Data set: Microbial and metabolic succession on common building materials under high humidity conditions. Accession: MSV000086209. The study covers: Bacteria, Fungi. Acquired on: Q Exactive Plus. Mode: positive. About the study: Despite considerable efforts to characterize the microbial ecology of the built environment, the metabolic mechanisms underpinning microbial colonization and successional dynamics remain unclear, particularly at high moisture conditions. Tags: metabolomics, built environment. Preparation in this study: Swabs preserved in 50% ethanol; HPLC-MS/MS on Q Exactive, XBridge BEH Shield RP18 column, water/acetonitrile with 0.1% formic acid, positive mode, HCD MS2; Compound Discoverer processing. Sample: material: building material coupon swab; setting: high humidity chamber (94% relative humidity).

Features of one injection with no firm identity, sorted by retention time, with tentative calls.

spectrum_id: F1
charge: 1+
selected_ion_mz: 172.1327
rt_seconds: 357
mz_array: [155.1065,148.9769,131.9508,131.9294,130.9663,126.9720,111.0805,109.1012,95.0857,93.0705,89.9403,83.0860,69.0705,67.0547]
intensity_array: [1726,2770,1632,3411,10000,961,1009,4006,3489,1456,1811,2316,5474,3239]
label: ["C9H15O2+ (NH3 lost)",null,null,null,null,null,"C7H11O+ (C2H7NO lost)","C8H13+ (CH5NO2 lost)","C7H11+ (C2H7NO2 lost)","C7H9+ (C2H9NO2 lost)",null,"C6H11+ (C3H7NO2 lost)","C5H9+","C5H7+"]
C9H18NO2+; most likely C9H14O2 as [M+NH4]+. No structure assigned. (p = 0.93)

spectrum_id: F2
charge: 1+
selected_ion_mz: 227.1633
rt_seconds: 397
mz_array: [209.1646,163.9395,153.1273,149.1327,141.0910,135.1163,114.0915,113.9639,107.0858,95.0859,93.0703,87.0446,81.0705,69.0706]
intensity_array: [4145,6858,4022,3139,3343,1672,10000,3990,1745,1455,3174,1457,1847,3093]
C13H23O3+; most likely C13H22O3 as [M+H]+. No structure assigned.

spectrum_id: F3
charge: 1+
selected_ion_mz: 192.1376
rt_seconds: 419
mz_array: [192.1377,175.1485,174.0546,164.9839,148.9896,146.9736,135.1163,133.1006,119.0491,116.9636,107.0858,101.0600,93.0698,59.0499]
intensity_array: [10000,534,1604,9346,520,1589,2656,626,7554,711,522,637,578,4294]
label: ["C12H18NO+ (precursor)",null,null,null,null,null,"C10H15+ (C2H3NO lost)","C10H13+ (C2H5NO lost)","C8H7O+ (C4H11N lost)",null,"C8H11+ (C4H7NO lost)",null,"C7H9+ (C5H9NO lost)","C3H7O+"]
The ion is C12H18NO+. Likely class: Benzene and substituted derivatives. (p = 0.98)

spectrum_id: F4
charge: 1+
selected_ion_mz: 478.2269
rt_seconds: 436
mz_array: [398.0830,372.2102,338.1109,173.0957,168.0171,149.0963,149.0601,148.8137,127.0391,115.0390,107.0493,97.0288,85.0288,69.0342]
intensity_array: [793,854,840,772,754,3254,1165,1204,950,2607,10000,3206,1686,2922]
label: [null,null,null,"C12H13O+",null,"C10H13O+","C9H9O2+",null,"C6H7O3+","C5H7O3+","C7H7O+","C5H5O2+","C4H5O2+","C4H5O+"]
[M+NH4]+ of C21H32O11; probably CC(CCc1ccc(O)cc1)OC1OC(COC2OCC(O)(CO)C2O)C(O)C(O)C1O or a near isomer. Likely class: Fatty Acyls. (p = 0.81).
Ranked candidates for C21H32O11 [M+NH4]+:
- CC(CCc1ccc(O)cc1)OC1OC(COC2OCC(O)(CO)C2O)C(O)C(O)C1O 30%
- CC(CCc1ccc(O)cc1)OC1OC(COC2OC(CO)C(O)C2O)C(O)C(O)C1O 3%
- CC(O)CCc1ccc(OC2OC(COC3OCC(O)(CO)C3O)C(O)C(O)C2O)cc1 (in silico) 3%
- none of these 64%

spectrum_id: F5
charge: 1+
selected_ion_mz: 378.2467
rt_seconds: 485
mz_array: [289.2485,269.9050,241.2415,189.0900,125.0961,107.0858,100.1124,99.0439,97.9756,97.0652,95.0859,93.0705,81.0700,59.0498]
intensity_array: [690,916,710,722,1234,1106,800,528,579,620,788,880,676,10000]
label: [null,null,null,"C12H13O2+","C8H13O+","C8H11+",null,"C5H7O2+",null,"C6H9O+","C7H11+","C7H9+","C6H9+","C3H7O+"]
C18H36NO7+; most likely C18H32O7 as [M+NH4]+. No structure assigned. This scan alone may not settle the call. (p = 0.85)

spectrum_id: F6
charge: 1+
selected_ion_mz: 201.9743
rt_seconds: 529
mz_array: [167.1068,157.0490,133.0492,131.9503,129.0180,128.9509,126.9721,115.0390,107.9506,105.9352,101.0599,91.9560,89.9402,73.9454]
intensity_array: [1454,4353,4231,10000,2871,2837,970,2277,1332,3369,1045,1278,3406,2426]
No confident match or formula.

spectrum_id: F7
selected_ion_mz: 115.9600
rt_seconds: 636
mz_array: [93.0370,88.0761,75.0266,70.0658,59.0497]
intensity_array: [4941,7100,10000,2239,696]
No confident match or formula.

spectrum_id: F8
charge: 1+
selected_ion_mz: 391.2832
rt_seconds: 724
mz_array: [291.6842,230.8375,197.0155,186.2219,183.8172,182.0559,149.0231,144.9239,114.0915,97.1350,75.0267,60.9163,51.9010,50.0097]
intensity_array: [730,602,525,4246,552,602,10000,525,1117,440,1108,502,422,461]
label: [null,null,null,null,null,null,"C8H5O3+",null,null,null,null,null,null,null]
Best ion formula, uncertain: C24H39O4+. Likely class: Benzene and substituted derivatives. (p = 0.83)

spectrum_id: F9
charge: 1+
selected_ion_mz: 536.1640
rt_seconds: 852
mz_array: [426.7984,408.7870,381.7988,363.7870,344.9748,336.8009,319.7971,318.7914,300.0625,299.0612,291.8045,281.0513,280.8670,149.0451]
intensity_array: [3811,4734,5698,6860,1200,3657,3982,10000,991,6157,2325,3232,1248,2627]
No annotation.
